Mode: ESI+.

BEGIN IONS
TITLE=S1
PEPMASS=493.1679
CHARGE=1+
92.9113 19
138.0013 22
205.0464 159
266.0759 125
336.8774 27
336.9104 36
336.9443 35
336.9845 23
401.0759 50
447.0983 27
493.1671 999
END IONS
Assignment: Likely formula C22H30O11 ([M+Na]+, ion C22H30NaO11+). A better scan would help confirm this. It comes off at 3.5 min.
Ranked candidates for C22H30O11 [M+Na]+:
- 16% COc1cc(C(O)C(CO)Oc2c(OC)cc(C(O)C(O)CO)cc2OC)cc(OC)c1O (in silico)
- 84% other
Peaks:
- 493.1671 C22H30NaO11+ precursor
- 266.0759 C11H15NaO6+•
- 205.0464 C9H10NaO4+

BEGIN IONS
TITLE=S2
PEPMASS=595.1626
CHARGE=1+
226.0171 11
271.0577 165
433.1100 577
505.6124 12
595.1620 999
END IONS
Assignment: Likely formula C25H32O15 ([M+Na]+, ion C25H32NaO15+). It comes off at 3.4 min.
Ranked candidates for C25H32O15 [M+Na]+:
- 28% COc1cc(-c2c(C)cc(OC3OC(CO)C(O)C(O)C3O)cc2OC2OC(CO)C(O)C(O)C2O)oc(=O)c1
- 72% other
Peaks:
- 595.1620 C25H32NaO15+ precursor
- 433.1100 C19H22NaO10+
- 271.0577 C13H12NaO5+

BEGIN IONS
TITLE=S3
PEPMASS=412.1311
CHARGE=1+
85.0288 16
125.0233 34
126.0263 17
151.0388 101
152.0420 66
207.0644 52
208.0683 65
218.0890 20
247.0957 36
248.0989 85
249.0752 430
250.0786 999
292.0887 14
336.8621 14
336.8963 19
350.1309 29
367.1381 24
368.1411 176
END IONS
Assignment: Losses from the precursor: CO2 to 368.1411, C6H10O5 to 250.0786. It comes off at 3.4 min.

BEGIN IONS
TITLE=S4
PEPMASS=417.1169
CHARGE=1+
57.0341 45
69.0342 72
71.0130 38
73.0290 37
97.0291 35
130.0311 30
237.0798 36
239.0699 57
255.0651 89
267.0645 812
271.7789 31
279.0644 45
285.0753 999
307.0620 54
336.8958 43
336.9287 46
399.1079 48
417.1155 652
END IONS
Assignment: Losses from the precursor: C5H8O4 to 285.0753. Ranked ion formulas (unconfirmed): C21H21O9+ 0.78; C15H22N4O8P+ 0.17. Top candidate: [M+H]+ of C21H20O9. If C21H21O9+: peaks explained: 399.1079 C21H19O8+, 307.0620 C18H11O5+, 285.0753 C16H13O5+, 279.0644 C17H11O4+, 267.0645 C16H11O4+, 255.0651 C15H11O4+, 239.0699 C15H11O3+, 69.0342 C4H5O+, 57.0341 C3H5O+. It comes off at 3.4 min.

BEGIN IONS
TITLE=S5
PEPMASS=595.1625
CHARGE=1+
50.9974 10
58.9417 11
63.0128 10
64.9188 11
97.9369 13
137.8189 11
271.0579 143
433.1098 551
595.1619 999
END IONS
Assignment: Best ion formula, uncertain: C25H32NaO15+. It comes off at 3.5 min.
Ranked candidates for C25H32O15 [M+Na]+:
- 20% COc1cc(-c2c(C)cc(OC3OC(CO)C(O)C(O)C3O)cc2OC2OC(CO)C(O)C(O)C2O)oc(=O)c1
- 80% other
Peaks:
- 595.1619 C25H32NaO15+ precursor
- 433.1098 C19H22NaO10+
- 271.0579 C13H12NaO5+

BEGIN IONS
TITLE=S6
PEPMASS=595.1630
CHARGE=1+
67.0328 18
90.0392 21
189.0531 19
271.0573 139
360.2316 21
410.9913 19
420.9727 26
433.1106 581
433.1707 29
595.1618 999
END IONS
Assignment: Best ion formula, uncertain: C25H32NaO15+. It comes off at 3.2 min.
Peaks:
- 595.1618 C25H32NaO15+ precursor
- 433.1106 C19H22NaO10+
- 271.0573 C13H12NaO5+

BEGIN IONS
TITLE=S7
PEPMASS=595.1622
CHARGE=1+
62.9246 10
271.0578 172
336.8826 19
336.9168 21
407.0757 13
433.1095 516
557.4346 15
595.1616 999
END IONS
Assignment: Likely formula C25H32O15 ([M+Na]+, ion C25H32NaO15+). It comes off at 3.4 min.
Ranked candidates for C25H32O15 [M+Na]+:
- 30% COc1cc(-c2c(C)cc(OC3OC(CO)C(O)C(O)C3O)cc2OC2OC(CO)C(O)C(O)C2O)oc(=O)c1
- 4% COc1cc(OC2OC(CO)C(O)C(O)C2O)c2c(O)c(C(C)=O)c(OC3OC(CO)C(O)C(O)C3O)cc2c1 (in silico)
- 66% other
Peaks:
- 595.1616 C25H32NaO15+ precursor
- 433.1095 C19H22NaO10+
- 271.0578 C13H12NaO5+

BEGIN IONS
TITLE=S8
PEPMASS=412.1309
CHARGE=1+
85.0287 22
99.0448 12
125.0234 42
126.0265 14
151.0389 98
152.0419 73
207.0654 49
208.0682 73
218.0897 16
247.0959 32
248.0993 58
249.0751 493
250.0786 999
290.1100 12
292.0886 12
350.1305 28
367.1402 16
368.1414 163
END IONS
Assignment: Losses from the precursor: CO2 to 368.1414, C6H10O5 to 250.0786. It comes off at 3.4 min.

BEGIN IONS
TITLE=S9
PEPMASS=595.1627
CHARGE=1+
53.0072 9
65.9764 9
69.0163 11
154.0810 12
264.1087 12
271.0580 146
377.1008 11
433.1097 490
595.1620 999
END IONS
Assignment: Best ion formula, uncertain: C25H32NaO15+. It comes off at 3.3 min.
Ranked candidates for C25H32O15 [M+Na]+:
- 20% COc1cc(-c2c(C)cc(OC3OC(CO)C(O)C(O)C3O)cc2OC2OC(CO)C(O)C(O)C2O)oc(=O)c1
- 80% other
Peaks:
- 595.1620 C25H32NaO15+ precursor
- 433.1097 C19H22NaO10+
- 271.0580 C13H12NaO5+

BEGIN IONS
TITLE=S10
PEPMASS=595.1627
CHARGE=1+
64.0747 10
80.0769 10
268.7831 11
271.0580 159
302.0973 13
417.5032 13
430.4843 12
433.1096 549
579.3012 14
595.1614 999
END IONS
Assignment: Best ion formula, uncertain: C25H32NaO15+. It comes off at 3.5 min.
Ranked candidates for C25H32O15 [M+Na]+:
- 20% COc1cc(-c2c(C)cc(OC3OC(CO)C(O)C(O)C3O)cc2OC2OC(CO)C(O)C(O)C2O)oc(=O)c1
- 80% other
Peaks:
- 595.1614 C25H32NaO15+ precursor
- 433.1096 C19H22NaO10+
- 271.0580 C13H12NaO5+

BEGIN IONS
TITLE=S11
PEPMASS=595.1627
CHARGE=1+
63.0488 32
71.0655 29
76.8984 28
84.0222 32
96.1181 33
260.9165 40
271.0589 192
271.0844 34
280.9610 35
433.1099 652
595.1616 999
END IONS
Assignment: Best ion formula, uncertain: C25H32NaO15+. It comes off at 3.3 min.
Ranked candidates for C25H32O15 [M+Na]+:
- 20% COc1cc(-c2c(C)cc(OC3OC(CO)C(O)C(O)C3O)cc2OC2OC(CO)C(O)C(O)C2O)oc(=O)c1
- 80% other
Peaks:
- 595.1616 C25H32NaO15+ precursor
- 433.1099 C19H22NaO10+
- 271.0589 C13H12NaO5+

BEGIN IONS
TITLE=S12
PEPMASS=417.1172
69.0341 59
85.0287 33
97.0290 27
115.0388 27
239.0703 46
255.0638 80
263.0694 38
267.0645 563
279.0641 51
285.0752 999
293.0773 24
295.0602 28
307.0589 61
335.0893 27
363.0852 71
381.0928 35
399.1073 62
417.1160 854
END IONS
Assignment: Likely formula C21H20O9 ([M+H]+, ion C21H21O9+). It comes off at 3.3 min.
Peaks:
- 417.1160 C21H21O9+ precursor
- 399.1073 C21H19O8+ (H2O lost)
- 363.0852 C21H15O6+ (3 H2O lost)
- 307.0589 C18H11O5+
- 285.0752 C16H13O5+
- 279.0641 C17H11O4+
- 267.0645 C16H11O4+
- 239.0703 C15H11O3+
- 69.0341 C4H5O+

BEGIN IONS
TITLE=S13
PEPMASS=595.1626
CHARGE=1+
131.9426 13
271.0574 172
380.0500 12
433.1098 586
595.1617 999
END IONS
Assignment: Likely formula C25H32O15 ([M+Na]+, ion C25H32NaO15+). It comes off at 3.5 min.
Ranked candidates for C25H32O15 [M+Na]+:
- 35% COc1cc(-c2c(C)cc(OC3OC(CO)C(O)C(O)C3O)cc2OC2OC(CO)C(O)C(O)C2O)oc(=O)c1
- 65% other
Peaks:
- 595.1617 C25H32NaO15+ precursor
- 433.1098 C19H22NaO10+
- 271.0574 C13H12NaO5+

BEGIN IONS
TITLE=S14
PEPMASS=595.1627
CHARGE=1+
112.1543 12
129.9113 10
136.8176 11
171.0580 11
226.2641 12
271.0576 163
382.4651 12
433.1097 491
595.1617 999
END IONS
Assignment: Best ion formula, uncertain: C25H32NaO15+. It comes off at 3.4 min.
Ranked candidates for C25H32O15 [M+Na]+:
- 20% COc1cc(-c2c(C)cc(OC3OC(CO)C(O)C(O)C3O)cc2OC2OC(CO)C(O)C(O)C2O)oc(=O)c1
- 80% other
Peaks:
- 595.1617 C25H32NaO15+ precursor
- 433.1097 C19H22NaO10+
- 271.0576 C13H12NaO5+

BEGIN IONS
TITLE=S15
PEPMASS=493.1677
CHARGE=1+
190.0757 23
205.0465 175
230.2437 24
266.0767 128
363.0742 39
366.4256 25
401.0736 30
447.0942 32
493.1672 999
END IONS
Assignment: Likely formula C22H30O11 ([M+Na]+, ion C22H30NaO11+). A better scan would help confirm this. It comes off at 3.4 min.
Ranked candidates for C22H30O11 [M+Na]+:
- 16% COc1cc(C(O)C(CO)Oc2c(OC)cc(C(O)C(O)CO)cc2OC)cc(OC)c1O (in silico)
- 84% other
Peaks:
- 493.1672 C22H30NaO11+ precursor
- 266.0767 C11H15NaO6+•
- 205.0465 C9H10NaO4+

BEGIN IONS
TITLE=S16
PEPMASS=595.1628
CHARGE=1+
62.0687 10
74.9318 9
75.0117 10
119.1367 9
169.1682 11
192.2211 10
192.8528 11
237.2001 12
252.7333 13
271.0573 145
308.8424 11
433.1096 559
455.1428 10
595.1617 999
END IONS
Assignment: Best ion formula, uncertain: C25H32NaO15+. It comes off at 3.4 min.
Peaks:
- 595.1617 C25H32NaO15+ precursor
- 433.1096 C19H22NaO10+
- 271.0573 C13H12NaO5+

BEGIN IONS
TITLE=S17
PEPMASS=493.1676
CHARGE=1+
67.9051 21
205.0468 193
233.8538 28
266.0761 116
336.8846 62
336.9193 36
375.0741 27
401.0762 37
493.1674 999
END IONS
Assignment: Likely formula C22H30O11 ([M+Na]+, ion C22H30NaO11+). A better scan would help confirm this. It comes off at 3.3 min.
Ranked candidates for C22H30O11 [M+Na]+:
- 16% COc1cc(C(O)C(CO)Oc2c(OC)cc(C(O)C(O)CO)cc2OC)cc(OC)c1O (in silico)
- 84% other
Peaks:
- 493.1674 C22H30NaO11+ precursor
- 266.0761 C11H15NaO6+•
- 205.0468 C9H10NaO4+

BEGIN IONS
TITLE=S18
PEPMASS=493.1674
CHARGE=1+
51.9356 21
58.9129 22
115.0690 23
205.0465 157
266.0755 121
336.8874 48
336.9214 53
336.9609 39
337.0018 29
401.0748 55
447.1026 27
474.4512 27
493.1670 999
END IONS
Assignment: Ion formula C22H30NaO11+; adduct and structure open. A better scan would help confirm this. It comes off at 3.5 min.

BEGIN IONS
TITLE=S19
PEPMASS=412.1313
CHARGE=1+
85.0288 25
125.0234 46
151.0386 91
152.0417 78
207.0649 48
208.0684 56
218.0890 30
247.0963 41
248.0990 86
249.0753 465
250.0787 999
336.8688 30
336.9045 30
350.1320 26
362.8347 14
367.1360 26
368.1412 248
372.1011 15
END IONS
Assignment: Losses from the precursor: CO2 to 368.1412, C6H10O5 to 250.0787. It comes off at 3.3 min.

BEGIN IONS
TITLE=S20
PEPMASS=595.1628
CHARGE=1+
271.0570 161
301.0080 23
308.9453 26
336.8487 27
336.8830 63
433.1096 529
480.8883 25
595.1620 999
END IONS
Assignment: Likely formula C25H32O15 ([M+Na]+, ion C25H32NaO15+). It comes off at 3.3 min.
Ranked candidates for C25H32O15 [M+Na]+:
- 30% COc1cc(-c2c(C)cc(OC3OC(CO)C(O)C(O)C3O)cc2OC2OC(CO)C(O)C(O)C2O)oc(=O)c1
- 4% COc1cc(OC2OC(CO)C(O)C(O)C2O)c2c(O)c(C(C)=O)c(OC3OC(CO)C(O)C(O)C3O)cc2c1 (in silico)
- 66% other
Peaks:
- 595.1620 C25H32NaO15+ precursor
- 433.1096 C19H22NaO10+
- 271.0570 C13H12NaO5+

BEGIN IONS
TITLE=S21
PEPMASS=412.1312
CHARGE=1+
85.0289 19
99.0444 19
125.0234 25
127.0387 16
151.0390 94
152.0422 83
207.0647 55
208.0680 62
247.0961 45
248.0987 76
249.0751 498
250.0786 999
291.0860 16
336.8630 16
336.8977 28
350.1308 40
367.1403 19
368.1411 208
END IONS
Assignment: Losses from the precursor: CO2 to 368.1411, C6H10O5 to 250.0786. It comes off at 3.3 min.

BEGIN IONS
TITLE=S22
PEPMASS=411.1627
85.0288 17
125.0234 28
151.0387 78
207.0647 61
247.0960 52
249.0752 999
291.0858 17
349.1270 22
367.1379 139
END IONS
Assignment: Best ion formula, uncertain: C18H28NaO9+. Another ion of the same compound would help confirm this. It comes off at 3.2 min.

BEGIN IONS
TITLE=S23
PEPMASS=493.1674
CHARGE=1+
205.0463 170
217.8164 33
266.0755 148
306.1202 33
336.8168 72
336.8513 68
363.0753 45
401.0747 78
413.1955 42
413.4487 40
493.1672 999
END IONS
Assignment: Ion formula C22H30NaO11+; adduct and structure open. A better scan would help confirm this. It comes off at 3.4 min.

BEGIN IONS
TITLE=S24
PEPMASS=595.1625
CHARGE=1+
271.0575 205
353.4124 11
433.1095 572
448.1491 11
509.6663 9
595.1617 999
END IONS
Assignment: Likely formula C25H32O15 ([M+Na]+, ion C25H32NaO15+). It comes off at 3.4 min.
Ranked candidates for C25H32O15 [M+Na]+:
- 28% COc1cc(-c2c(C)cc(OC3OC(CO)C(O)C(O)C3O)cc2OC2OC(CO)C(O)C(O)C2O)oc(=O)c1
- 72% other
Peaks:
- 595.1617 C25H32NaO15+ precursor
- 433.1095 C19H22NaO10+
- 271.0575 C13H12NaO5+

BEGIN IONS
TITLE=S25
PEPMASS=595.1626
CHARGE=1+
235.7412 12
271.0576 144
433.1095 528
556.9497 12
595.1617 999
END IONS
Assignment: Likely formula C25H32O15 ([M+Na]+, ion C25H32NaO15+). It comes off at 3.4 min.
Ranked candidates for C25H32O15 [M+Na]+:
- 28% COc1cc(-c2c(C)cc(OC3OC(CO)C(O)C(O)C3O)cc2OC2OC(CO)C(O)C(O)C2O)oc(=O)c1
- 72% other
Peaks:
- 595.1617 C25H32NaO15+ precursor
- 433.1095 C19H22NaO10+
- 271.0576 C13H12NaO5+

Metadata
Sample origin: Aloe camperi
Acquired on: Orbitrap Fusion
Setting: botanical garden, adult live plants
Material: stem
Title: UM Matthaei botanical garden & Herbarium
Tags: Plant peptides
